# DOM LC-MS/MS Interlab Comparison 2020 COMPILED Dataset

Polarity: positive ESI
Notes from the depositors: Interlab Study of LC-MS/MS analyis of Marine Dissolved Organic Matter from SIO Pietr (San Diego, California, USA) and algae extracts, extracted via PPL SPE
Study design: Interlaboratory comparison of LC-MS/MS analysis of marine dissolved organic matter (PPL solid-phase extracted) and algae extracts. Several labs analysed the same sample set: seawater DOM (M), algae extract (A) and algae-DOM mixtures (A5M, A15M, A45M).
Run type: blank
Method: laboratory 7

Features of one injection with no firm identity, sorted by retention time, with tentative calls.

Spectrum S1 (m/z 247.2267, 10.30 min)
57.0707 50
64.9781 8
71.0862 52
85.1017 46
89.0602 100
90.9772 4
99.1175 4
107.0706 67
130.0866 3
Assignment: [M+H]+ of C14H30O3; a weak lead is 2-(2-decoxyethoxy)ethanol, CCCCCCCCCCOCCOCCO or something close to it. Class: Organooxygen compounds. (p = 0.69).
Fragment ions: 107.0706: C4H11O3+ | 85.1017: C6H13+ | 71.0862: C5H11+ | 57.0707: C4H9+
Chance of each structure for C14H30O3 [M+H]+: 2-(2-decoxyethoxy)ethanol, CCCCCCCCCCOCCOCCO 69% | not listed 31%

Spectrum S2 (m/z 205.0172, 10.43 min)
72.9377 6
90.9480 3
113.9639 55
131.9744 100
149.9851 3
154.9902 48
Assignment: Likely inorganic or metal-containing ion. (p = 0.80)

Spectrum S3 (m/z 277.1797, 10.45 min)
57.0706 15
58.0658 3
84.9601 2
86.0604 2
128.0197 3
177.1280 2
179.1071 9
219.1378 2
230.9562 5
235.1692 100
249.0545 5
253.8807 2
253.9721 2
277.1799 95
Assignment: Likely formula C17H24O3 ([M+H]+, ion C17H25O3+). (p = 0.78).
Fragment ions: 277.1799: C17H25O3+ precursor | 235.1692: C15H23O2+ (loss of C2H2O) | 179.1071: C11H15O2+ (loss of C6H10O) | 57.0706: C4H9+
Chance of each structure for C17H24O3 [M+H]+: (2,6-ditert-butyl-4-formylphenyl) acetate, CC(=O)Oc1c(C(C)(C)C)cc(C=O)cc1C(C)(C)C 20% | (2,4-ditert-butyl-6-formylphenyl) acetate, CC(=O)Oc1c(C=O)cc(C(C)(C)C)cc1C(C)(C)C 5% | (3,6-ditert-butyl-2-formylphenyl) acetate, CC(=O)Oc1c(C(C)(C)C)ccc(C(C)(C)C)c1C=O 3% | CC(=O)OC=C1C=C(C(C)(C)C)C(=O)C(C(C)(C)C)=C1 3% | not listed 69%

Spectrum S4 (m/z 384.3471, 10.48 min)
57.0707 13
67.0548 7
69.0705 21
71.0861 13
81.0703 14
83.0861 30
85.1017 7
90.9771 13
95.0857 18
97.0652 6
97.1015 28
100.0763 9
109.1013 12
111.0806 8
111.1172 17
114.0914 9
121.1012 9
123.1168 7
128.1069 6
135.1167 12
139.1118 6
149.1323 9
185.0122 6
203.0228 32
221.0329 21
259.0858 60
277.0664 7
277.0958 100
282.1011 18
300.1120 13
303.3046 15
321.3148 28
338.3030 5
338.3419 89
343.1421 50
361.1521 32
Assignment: Likely formula C23H45NO3 ([M+H]+, ion C23H46NO3+). Some main peaks are unassigned, so the spectrum may be mixed.

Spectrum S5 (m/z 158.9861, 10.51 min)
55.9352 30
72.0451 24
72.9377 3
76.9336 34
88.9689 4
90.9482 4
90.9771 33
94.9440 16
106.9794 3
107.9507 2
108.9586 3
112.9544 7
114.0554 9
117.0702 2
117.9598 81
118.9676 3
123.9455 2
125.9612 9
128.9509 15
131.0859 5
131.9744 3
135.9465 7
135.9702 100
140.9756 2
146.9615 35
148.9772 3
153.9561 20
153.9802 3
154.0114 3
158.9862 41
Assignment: Likely inorganic or metal-containing ion. (p = 0.80)

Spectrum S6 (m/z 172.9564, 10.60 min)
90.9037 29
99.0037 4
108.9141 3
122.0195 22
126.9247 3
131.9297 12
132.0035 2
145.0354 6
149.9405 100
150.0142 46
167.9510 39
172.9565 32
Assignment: Probably not a sample metabolite as such: iron adduct ion, FeC4H6N2Cl+. (p = 0.94)

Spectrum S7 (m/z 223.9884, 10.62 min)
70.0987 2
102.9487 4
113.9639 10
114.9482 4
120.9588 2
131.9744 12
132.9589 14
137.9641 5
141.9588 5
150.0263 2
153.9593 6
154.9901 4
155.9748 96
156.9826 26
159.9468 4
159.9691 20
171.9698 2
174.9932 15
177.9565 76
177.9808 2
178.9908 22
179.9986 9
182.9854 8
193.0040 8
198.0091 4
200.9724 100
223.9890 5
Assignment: Likely inorganic or metal-containing ion. (p = 0.80)

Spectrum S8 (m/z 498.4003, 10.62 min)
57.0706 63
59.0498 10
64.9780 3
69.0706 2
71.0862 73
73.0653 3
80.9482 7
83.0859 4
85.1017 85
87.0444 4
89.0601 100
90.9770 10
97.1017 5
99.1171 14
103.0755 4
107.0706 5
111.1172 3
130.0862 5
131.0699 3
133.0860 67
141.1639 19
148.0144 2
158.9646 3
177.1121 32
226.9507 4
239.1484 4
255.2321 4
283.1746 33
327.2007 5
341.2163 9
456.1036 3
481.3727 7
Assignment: [M+NH4]+ of C25H52O8; a weak lead is CCCCCCCCCCCOCCOCCOCCOCCOCCOCCOCCO or something close to it. Class: Organooxygen compounds. (p = 0.52).
Fragment ions: 177.1121: C8H17O4+ | 141.1639: C10H21+ | 133.0860: C6H13O3+ | 107.0706: C4H11O3+ | 99.1171: C7H15+ | 97.1017: C7H13+ | 89.0601: C4H9O2+ | 87.0444: C4H7O2+ | 85.1017: C6H13+ | 71.0862: C5H11+ | 59.0498: C3H7O+ | 57.0706: C4H9+
Chance of each structure for C25H52O8 [M+NH4]+: CCCCCCCCCCOCC(C)OCCOCCOCCOCCOCCOCCO 30% | CCCCCCCCCCCOCCOCCOCCOCCOCCOCCOCCO 12% | not listed 58%

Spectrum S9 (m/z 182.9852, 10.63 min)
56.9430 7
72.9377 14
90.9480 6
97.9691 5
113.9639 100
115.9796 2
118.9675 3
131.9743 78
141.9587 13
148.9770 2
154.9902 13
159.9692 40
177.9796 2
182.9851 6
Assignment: Likely inorganic or metal-containing ion. (p = 0.80)

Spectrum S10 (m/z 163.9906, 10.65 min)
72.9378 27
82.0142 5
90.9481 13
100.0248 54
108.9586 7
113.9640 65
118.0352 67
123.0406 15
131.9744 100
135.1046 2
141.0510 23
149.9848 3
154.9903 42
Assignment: Probably not a sample metabolite as such: iron adduct ion, FeC5H6N3+. (p = 0.90)

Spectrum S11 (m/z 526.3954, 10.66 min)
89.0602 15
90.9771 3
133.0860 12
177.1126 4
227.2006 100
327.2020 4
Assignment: [M+NH4]+ of C26H52O9; probably CCCCCCCCCCCC(=O)OCCOCCOCCOCCOCCOCCOCCO or a near isomer. Class: Fatty Acyls. (p = 0.73).
Fragment ions: 327.2020: C14H31O8+ | 227.2006: C14H27O2+ | 133.0860: C6H13O3+ | 89.0602: C4H9O2+
Chance of each structure for C26H52O9 [M+NH4]+: CCCCCCCCCCCC(=O)OCCOCCOCCOCCOCCOCCOCCO 73% | not listed 27%

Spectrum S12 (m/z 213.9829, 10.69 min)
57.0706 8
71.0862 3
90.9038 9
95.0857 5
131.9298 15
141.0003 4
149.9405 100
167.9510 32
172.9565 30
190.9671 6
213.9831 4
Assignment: Likely inorganic or metal-containing ion. (p = 0.80)

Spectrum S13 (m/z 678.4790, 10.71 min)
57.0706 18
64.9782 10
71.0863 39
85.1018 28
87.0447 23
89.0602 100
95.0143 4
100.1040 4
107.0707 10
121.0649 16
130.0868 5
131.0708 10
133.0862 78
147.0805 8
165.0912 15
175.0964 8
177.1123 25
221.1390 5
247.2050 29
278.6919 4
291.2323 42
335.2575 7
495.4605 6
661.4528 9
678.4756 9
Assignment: [M+NH4]+ of C35H64O11; a weak lead is CC(C)CCCCCCc1ccc(OCCOCCOCCOCCOCCOCCOCCOCCOCCOCCO)cc1 or something close to it. Class: Phenol ethers. (p = 0.52).
Fragment ions: 678.4756: C35H68NO11+ precursor | 661.4528: C35H65O11+ (loss of NH3) | 291.2323: C19H31O2+ | 221.1390: C10H21O5+ | 177.1123: C8H17O4+ | 175.0964: C8H15O4+ | 165.0912: C10H13O2+ | 147.0805: C10H11O+ | 133.0862: C6H13O3+ | 131.0708: C6H11O3+ | 121.0649: C8H9O+ | 107.0707: C4H11O3+ | 89.0602: C4H9O2+ | 87.0447: C4H7O2+ | 85.1018: C6H13+ | 71.0863: C5H11+ | 57.0706: C4H9+
Chance of each structure for C35H64O11 [M+NH4]+: CCCCCCCCCc1ccc(OCCOCCOCCOCCOCCOCCOCCOCCOCCOCCO)cc1 29% | CCCCCCC(C)(C)c1ccc(OCCOCCOCCOCCOCCOCCOCCOCCOCCOCCO)cc1 14% | CC(C)C(C)CC(C)(C)c1ccc(OCCOCCOCCOCCOCCOCCOCCOCCOCCOCCO)cc1 6% | CC(C)CCCCCCc1ccc(OCCOCCOCCOCCOCCOCCOCCOCCOCCOCCO)cc1 3% | not listed 48%

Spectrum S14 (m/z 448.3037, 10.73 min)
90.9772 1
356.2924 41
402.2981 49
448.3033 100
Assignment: Ion formula probably C21H47KNO6+. Another ion of the same compound would help confirm this.

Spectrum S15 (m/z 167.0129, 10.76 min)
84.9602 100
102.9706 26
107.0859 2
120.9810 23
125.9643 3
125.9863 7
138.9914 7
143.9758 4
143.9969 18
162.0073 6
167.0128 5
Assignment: Likely inorganic or metal-containing ion. (p = 0.80)

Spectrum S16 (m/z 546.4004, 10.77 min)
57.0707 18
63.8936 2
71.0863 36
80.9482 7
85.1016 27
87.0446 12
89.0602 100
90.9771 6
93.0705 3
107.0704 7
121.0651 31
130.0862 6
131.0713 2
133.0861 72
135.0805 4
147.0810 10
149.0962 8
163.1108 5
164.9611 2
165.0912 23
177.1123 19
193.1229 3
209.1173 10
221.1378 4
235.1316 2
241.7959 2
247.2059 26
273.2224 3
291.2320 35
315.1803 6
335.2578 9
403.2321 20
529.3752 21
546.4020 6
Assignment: [M+NH4]+ of C29H52O8; a weak lead is CCCCCCCCCc1ccc(OCCOCCOCCOCCOCCOCCOCCO)cc1 or something close to it. Class: Benzene and substituted derivatives. (p = 0.52).
Fragment ions: 546.4020: C29H56NO8+ precursor | 529.3752: C29H53O8+ (loss of NH3) | 315.1803: C16H27O6+ | 291.2320: C19H31O2+ | 247.2059: C17H27O+ | 209.1173: C12H17O3+ | 165.0912: C10H13O2+ | 149.0962: C10H13O+ | 147.0810: C10H11O+ | 121.0651: C8H9O+ | 107.0704: C4H11O3+ | 87.0446: C4H7O2+ | 85.1016: C6H13+ | 71.0863: C5H11+ | 57.0707: C4H9+
Chance of each structure for C29H52O8 [M+NH4]+: CCCCCCCCCc1ccc(OCCOCCOCCOCCOCCOCCOCCO)cc1 22% | CCCCCCC(C)(C)c1ccc(OCCOCCOCCOCCOCCOCCOCCO)cc1 18% | not listed 60%
